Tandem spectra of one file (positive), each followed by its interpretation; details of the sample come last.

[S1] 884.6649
strong (>30%): 884.6685 [precursor] 227.2006 [C14H27O2+]
medium (5-30%): 689.4426 228.2046
weak (<5%): 690.4457
Annotation?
[M+NH4]+ of C46H90O14; probably CCCCCCCCCCCC(=O)OCCOCCOCCOCCOCCOCCOCCOCCOCCOCCOCCOC(=O)CCCCCCCCCCC or a near isomer. Likely class: Glycerolipids. (p = 0.78). It comes off at 519 s.
Chance of each structure for C46H90O14 [M+NH4]+: CCCCCCCCCCCC(=O)OCCOCCOCCOCCOCCOCCOCCOCCOCCOCCOCCOC(=O)CCCCCCCCCCC: 78% | not listed: 22%

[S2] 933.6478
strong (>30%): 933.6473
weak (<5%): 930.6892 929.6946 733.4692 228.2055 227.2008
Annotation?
[M+Na]+ of C48H94O15; probably CCCCCCCCCCCC(=O)OCCOCCOCCOCCOCCOCCOCCOCCOCCOCCOCCOCCOC(=O)CCCCCCCCCCC or a near isomer. It comes off at 517 s.

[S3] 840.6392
strong (>30%): 840.6405 [precursor] 227.2009 [C14H27O2+]
medium (5-30%): 645.4202 228.2045
What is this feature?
[M+NH4]+ of C44H86O13; probably CCCCCCCCCCCC(=O)OCCOCCOCCOCCOCCOCCOCCOCCOCCOCCOC(=O)CCCCCCCCCCC or a near isomer. Likely class: Glycerolipids. (p = 0.79). It comes off at 521 s.
Chance of each structure for C44H86O13 [M+NH4]+: CCCCCCCCCCCC(=O)OCCOCCOCCOCCOCCOCCOCCOCCOCCOCCOC(=O)CCCCCCCCCCC: 79% | not listed: 21%

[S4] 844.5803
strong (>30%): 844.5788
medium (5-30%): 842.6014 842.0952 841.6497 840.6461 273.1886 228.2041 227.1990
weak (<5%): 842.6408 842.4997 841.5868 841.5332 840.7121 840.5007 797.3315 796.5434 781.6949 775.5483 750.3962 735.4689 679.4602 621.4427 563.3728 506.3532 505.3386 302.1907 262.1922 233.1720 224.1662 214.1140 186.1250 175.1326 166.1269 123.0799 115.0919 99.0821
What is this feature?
Best ion formula, uncertain: C47H84NNaO8P+. This ion alone may not settle the call. It comes off at 519 s.

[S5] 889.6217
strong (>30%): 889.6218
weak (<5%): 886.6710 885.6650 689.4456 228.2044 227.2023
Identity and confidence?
Best ion formula, uncertain: C46H90NaO14+. This scan alone may not settle the call. It comes off at 518 s.

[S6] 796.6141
strong (>30%): 796.6147 [precursor] 227.2010 [C14H27O2+]
medium (5-30%): 601.3937 228.2050
Annotation?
[M+NH4]+ of C42H82O12; probably CCCCCCCCCCCC(=O)OCCOCCOCCOCCOCCOCCOCCOCCOCCOC(=O)CCCCCCCCCCC or a near isomer. Likely class: Glycerolipids. (p = 0.76). It comes off at 524 s.
Chance of each structure for C42H82O12 [M+NH4]+: CCCCCCCCCCCC(=O)OCCOCCOCCOCCOCCOCCOCCOCCOCCOC(=O)CCCCCCCCCCC: 76% | not listed: 24%

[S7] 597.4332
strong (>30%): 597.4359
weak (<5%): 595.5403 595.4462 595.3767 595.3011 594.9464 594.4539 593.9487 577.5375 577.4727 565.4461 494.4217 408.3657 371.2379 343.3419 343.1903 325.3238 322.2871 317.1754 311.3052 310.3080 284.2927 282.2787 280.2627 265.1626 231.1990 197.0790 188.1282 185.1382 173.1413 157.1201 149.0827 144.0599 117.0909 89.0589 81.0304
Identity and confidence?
Small ions: 117.0909 C6H13O2+, 89.0589 C4H9O2+. Possible markers: 89.0589 (polyethylene glycol unit). It comes off at 512 s.

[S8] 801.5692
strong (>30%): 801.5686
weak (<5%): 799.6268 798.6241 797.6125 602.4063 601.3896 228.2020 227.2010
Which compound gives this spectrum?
Best ion formula, uncertain: C42H82NaO12+. This scan alone may not settle the call. It comes off at 522 s.

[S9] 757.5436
strong (>30%): 757.5438 [precursor]
weak (<5%): 557.3668 [C28H54NaO9+] 227.2000 [C14H27O2+]
What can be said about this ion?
Best ion formula, uncertain: C40H78NaO11+. This ion alone may not settle the call. (p = 0.73). It comes off at 527 s.

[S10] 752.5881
strong (>30%): 752.5880 [precursor] 227.2004 [C14H27O2+]
medium (5-30%): 557.3657 228.2050
Which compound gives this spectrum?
Best ion formula, uncertain: C40H82NO11+. This ion alone may not settle the call. (p = 0.58). It comes off at 527 s.

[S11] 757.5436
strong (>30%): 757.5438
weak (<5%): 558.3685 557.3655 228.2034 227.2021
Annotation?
Best ion formula, uncertain: C40H78NaO11+. This ion alone may not settle the call. It comes off at 526 s.

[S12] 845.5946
strong (>30%): 845.5952 [precursor]
weak (<5%): 843.5800 841.6375 646.4127 645.4181 [C32H62NaO11+] 228.2043 227.2012 [C14H27O2+]
Identity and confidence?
[M+Na]+ of C44H86O13; a weak lead is CCCCCCCCCCCC(=O)OCCOCCOCCOCCOCCOCCOCCOCCOCCOCCOC(=O)CCCCCCCCCCC or something close to it. Likely class: Glycerolipids. (p = 0.65). It comes off at 520 s.
Chance of each structure for C44H86O13 [M+Na]+: CCCCCCCCCCCC(=O)OCCOCCOCCOCCOCCOCCOCCOCCOCCOCCOC(=O)CCCCCCCCCCC: 65% | not listed: 35%

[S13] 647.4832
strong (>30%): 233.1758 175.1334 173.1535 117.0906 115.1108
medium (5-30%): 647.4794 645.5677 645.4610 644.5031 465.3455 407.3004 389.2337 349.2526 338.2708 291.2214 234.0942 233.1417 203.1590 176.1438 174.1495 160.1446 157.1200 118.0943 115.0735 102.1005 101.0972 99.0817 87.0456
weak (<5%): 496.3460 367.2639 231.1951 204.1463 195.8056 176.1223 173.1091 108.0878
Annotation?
Small ions: 174.1495 C9H20NO2+, 173.1535 C10H21O2+, 160.1446 C7H18N3O+. It comes off at 528 s.

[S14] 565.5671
strong (>30%): 565.5682 [precursor] 310.3111 [C20H40NO+] 283.2854 282.2796 [C18H36NO+] 281.2951 [C18H37N2+]
medium (5-30%): 563.5673 563.4314 562.5644 562.5229 327.3352 311.3174 309.3203 299.3037 117.0893
weak (<5%): 563.8783 545.4232 544.5050 520.4921 453.4063 357.2448 328.3443 312.3160 262.2549 260.1241 254.2165
What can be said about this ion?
[M+H]+ of C36H72N2O2; a weak lead is N-[2-(hexadecanoylamino)ethyl]octadecanamide, CCCCCCCCCCCCCCCCCC(=O)NCCNC(=O)CCCCCCCCCCCCCCC or something close to it. This scan alone may not settle the call. (p = 0.69). It comes off at 532 s.
Chance of each structure for C36H72N2O2 [M+H]+: N-[2-(hexadecanoylamino)ethyl]octadecanamide, CCCCCCCCCCCCCCCCCC(=O)NCCNC(=O)CCCCCCCCCCCCCCC: 69% | not listed: 31%

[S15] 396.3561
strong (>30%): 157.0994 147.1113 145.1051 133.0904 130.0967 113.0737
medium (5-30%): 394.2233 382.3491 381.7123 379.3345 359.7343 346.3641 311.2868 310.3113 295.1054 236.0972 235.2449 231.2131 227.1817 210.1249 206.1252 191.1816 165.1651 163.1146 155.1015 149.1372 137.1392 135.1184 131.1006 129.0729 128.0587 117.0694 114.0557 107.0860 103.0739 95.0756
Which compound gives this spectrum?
Small ions: 130.0967 C5H12N3O+, 117.0694 C9H9+, 114.0557 C5H8NO2+, 107.0860 C8H11+. It comes off at 518 s.

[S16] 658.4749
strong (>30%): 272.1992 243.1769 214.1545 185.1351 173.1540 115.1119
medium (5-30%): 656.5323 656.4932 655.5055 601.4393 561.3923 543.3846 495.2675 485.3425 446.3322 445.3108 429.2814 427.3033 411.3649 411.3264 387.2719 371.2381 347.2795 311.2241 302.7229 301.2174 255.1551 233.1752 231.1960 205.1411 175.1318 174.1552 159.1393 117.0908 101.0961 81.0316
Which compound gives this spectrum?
Small ions: 173.1540 C10H21O2+, 117.0908 C6H13O2+, 115.1119 C7H15O+, 101.0961 C6H13O+. It comes off at 526 s.
